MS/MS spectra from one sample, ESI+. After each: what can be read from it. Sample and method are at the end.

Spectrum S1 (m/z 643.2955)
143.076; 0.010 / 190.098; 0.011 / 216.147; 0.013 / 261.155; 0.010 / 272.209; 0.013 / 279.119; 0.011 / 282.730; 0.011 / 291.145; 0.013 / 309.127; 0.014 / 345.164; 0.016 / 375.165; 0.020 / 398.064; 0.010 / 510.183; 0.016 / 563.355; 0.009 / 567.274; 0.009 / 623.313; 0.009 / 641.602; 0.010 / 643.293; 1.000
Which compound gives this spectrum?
Likely formula C33H50O7P2 ([M+Na]+, ion C33H50NaO7P2+). This ion alone may not settle the call. (p = 0.87). Elutes at 429 s.

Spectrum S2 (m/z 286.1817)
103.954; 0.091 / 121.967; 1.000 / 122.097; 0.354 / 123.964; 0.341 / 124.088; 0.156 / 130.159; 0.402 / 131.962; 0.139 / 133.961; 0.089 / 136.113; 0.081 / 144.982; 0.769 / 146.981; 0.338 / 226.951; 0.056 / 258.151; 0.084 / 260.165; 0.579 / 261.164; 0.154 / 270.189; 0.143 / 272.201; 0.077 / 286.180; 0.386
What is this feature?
Best ion formula, uncertain: C18H24NO2+. This scan alone may not settle the call. Some main peaks are unassigned, so the spectrum may be mixed. Elutes at 493 s.

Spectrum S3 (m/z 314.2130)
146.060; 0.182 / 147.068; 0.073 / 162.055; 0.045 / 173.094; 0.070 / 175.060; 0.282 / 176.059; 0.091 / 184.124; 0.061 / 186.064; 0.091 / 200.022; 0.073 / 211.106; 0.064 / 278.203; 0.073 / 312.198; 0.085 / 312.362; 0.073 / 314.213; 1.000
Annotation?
Best ion formula, uncertain: C20H28NO2+. This scan alone may not settle the call. Elutes at 471 s.

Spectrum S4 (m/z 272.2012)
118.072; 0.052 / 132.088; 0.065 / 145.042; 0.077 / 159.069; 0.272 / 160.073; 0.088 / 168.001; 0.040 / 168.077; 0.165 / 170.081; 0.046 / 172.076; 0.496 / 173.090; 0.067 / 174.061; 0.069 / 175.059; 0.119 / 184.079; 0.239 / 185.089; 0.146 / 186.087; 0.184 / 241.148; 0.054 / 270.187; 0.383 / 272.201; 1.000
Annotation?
Best ion formula, uncertain: C18H26NO+. This scan alone may not settle the call. Elutes at 423 s.

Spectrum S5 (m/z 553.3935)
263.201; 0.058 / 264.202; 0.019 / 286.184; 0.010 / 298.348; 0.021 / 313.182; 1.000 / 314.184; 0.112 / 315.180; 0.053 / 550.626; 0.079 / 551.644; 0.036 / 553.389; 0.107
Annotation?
Tentatively CCCCCCCCCCCCOC(=O)CCSCCC(=O)OCCCCCCC(O)CCCCC or a related isomer (C30H58O5S, [M+Na]+). This ion alone may not settle the call. (p = 0.53). Elutes at 467 s.

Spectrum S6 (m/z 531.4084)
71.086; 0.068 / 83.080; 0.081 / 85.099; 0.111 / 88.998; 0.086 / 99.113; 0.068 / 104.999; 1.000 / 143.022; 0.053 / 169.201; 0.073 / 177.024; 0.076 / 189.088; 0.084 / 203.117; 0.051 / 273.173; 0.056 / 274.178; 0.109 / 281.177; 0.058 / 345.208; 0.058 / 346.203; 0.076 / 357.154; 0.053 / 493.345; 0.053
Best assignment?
Likely formula C30H58O5S ([M+H]+, ion C30H59O5S+). (p = 0.75). Elutes at 465 s.
Peak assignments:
- m/z 71.086 C5H11+
- m/z 104.999 C3H5O2S+
- m/z 345.208 C18H33O4S+
Structure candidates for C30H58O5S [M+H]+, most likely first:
- Didodecyl 3,3'-sulphinylbispropionate, CCCCCCCCCCCCOC(=O)CC[S+]([O-])CCC(=O)OCCCCCCCCCCCC, p=30%
- something else, p=70%

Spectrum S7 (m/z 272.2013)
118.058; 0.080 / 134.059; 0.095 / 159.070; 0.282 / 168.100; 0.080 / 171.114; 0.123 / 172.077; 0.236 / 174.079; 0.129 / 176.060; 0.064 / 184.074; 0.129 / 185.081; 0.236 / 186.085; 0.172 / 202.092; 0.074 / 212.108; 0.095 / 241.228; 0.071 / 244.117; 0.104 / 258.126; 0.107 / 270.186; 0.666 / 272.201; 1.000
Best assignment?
Best ion formula, uncertain: C18H26NO+. Elutes at 498 s.

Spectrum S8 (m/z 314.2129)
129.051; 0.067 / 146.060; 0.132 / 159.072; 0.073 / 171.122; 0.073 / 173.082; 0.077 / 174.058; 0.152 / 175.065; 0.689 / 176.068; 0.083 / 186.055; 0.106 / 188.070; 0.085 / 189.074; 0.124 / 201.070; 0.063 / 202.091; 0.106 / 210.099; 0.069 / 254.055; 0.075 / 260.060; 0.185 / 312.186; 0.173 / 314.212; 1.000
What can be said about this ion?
Best ion formula, uncertain: C20H28NO2+. Some main peaks are unassigned, so the spectrum may be mixed. Elutes at 419 s.

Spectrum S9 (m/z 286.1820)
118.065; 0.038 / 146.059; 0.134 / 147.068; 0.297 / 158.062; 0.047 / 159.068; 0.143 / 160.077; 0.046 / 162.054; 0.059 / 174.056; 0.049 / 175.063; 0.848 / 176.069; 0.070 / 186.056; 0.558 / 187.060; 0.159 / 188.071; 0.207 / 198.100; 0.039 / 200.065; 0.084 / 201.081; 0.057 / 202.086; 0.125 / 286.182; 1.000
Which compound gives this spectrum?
Likely calcium adduct ion: CaC15H29NNa+. (p = 0.79). Elutes at 410 s.

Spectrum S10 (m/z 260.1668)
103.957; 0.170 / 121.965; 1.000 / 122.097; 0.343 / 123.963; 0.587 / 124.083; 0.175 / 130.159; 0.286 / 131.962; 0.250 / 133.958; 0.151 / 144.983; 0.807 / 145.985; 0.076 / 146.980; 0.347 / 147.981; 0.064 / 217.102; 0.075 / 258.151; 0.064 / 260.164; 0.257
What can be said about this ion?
Best ion formula, uncertain: C16H22NO2+. This scan alone may not settle the call. Some main peaks are unassigned, so the spectrum may be mixed. Elutes at 460 s.

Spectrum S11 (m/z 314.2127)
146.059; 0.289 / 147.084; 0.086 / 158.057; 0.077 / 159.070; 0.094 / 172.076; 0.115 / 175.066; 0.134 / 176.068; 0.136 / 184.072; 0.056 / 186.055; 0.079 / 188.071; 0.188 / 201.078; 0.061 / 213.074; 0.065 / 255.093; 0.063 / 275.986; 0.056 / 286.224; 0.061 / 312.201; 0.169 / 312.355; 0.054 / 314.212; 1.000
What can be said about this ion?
Likely formula C20H27NO2 ([M+H]+, ion C20H28NO2+). Elutes at 507 s.

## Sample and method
Sample origin: Pseudomonas aeruginosa
MS platform: microTOF LC
Study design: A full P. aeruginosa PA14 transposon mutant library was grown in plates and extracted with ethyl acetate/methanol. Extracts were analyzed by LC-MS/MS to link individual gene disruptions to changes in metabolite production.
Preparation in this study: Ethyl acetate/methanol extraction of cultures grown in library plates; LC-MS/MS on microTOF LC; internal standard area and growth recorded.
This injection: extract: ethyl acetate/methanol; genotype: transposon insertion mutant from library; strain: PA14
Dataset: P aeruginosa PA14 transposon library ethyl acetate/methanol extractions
Keywords: proteomics
Accession: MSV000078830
